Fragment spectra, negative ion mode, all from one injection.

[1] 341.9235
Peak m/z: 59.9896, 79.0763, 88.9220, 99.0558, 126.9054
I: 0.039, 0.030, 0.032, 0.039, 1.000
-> Likely inorganic or metal-containing ion. (p = 0.65). Elutes at 13.7 min. CE 37.

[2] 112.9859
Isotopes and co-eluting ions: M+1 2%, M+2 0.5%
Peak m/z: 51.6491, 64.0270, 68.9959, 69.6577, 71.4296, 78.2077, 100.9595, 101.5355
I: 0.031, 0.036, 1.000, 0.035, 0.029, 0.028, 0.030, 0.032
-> Tentatively Trifluoroacetic acid, O=C(O)C(F)(F)F (C2HF3O2, [M-H]-). This scan alone may not settle the call. (p = 0.55). Elutes at 13.7 min. CE 37.
Peak assignments: 68.9959 CF3- (loss of CO2)
Candidates for C2HF3O2 [M-H]-, with the chance of each: Trifluoroacetic acid, O=C(O)C(F)(F)F 55% | 2,2-difluoro-2-hydroxyacetyl fluoride, O=C(F)C(O)(F)F 10% | 3,3,4-trifluorodioxetane, FC1OOC1(F)F 4% | something else 31%

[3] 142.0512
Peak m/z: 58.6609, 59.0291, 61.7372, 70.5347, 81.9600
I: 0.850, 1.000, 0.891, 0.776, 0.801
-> Ion formula probably C6H8NO3-. Another ion of the same compound would help confirm this. Much of the strong signal is not assigned to this ion. Elutes at 13.5 min. CE 37.

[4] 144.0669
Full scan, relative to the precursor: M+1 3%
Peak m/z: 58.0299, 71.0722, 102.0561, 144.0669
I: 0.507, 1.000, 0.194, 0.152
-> Likely formula C6H11NO3 ([M-H]-, ion C6H10NO3-). Much of the strong signal is not assigned to this ion. Elutes at 13.7 min. CE 37.

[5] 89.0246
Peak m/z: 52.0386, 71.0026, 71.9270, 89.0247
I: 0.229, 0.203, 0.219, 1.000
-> Composition C3H5O3-; not identified further. Elutes at 13.6 min. CE 37.

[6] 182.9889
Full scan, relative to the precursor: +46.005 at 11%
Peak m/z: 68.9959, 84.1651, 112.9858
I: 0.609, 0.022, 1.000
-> Composition C3HF6O2-; not identified further. (p = 0.99). Elutes at 13.5 min. CE 37.
Peak assignments: 112.9858 C2F3O2- (loss of CHF3) | 68.9959 CF3-

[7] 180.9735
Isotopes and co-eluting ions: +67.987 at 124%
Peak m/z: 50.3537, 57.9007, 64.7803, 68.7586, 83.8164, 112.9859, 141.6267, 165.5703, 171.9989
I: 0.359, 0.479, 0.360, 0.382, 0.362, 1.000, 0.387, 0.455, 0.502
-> Reads as salt cluster ion (C3HO4F3Na-). This scan alone may not settle the call. (p = 0.95). Elutes at 13.5 min. CE 37.

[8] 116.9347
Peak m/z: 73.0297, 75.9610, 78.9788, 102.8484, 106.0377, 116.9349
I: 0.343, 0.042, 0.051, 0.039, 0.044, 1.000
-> Ion formula probably C3H2Br-. The spectrum may be mixed. Elutes at 13.5 min. CE 37.

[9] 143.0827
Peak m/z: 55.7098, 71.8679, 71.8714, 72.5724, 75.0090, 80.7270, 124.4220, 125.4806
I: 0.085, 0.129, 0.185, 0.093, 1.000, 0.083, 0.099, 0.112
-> Ion formula probably C6H11N2O2-. This scan alone may not settle the call. Much of the strong signal is not assigned to this ion. The spectrum may be mixed. Elutes at 13.6 min. CE 37.

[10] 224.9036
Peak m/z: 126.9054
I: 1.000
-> Likely inorganic or metal-containing ion. (p = 0.65). Elutes at 13.5 min. CE 37.

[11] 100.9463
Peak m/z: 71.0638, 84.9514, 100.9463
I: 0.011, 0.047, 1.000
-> Likely inorganic or metal-containing ion. (p = 0.80). Elutes at 13.5 min. CE 37.

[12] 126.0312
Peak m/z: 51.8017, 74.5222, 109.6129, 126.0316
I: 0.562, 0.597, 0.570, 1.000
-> Ion formula probably C4H4N3O2-. Another ion of the same compound would help confirm this. Much of the strong signal is not assigned to this ion. The spectrum may be mixed. Elutes at 13.7 min. CE 37.

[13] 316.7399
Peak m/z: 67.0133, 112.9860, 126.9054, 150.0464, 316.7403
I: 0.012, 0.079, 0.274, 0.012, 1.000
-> Likely inorganic or metal-containing ion. (p = 0.65). Elutes at 13.7 min. CE 37.

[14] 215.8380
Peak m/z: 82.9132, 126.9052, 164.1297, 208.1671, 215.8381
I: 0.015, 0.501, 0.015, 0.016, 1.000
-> Likely inorganic or metal-containing ion. (p = 0.65). Elutes at 13.5 min. CE 37.

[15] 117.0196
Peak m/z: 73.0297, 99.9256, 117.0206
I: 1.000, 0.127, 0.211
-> Likely formula C4H6O4 ([M-H]-, ion C4H5O4-). This scan alone may not settle the call. (p = 0.87) The spectrum may be mixed. Elutes at 13.7 min. CE 37.
Peak assignments: 117.0206 precursor | 73.0297 C3H5O2- (loss of CO2)
Candidates for C4H6O4 [M-H]-, with the chance of each: Succinic acid, O=C(O)CCC(=O)O 14% | CC(O)C(=O)C(=O)O 6% | Methylmalonic acid, CC(C(=O)O)C(=O)O 3% | something else 77%

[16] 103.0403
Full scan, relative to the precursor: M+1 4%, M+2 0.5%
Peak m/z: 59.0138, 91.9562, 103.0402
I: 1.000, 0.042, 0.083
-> Composition C4H7O3-; not identified further. This scan alone may not settle the call. (p = 0.98). Elutes at 13.6 min. CE 37.
Peak assignments: 103.0402 precursor | 59.0138 C2H3O2- (loss of C2H4O)

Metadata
Organism: Mus musculus
MS platform: Thermo Q Exactive Plus Orbitrap
Genotype: wild type
Material: primary hepatocytes
Treatment: 5 mM glutamine resupply after glutamine-free medium
Time: 60 min after glutamine
This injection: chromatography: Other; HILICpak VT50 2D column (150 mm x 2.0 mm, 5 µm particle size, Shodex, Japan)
Data set: GLS2KO vs WT mouse hepatocytes
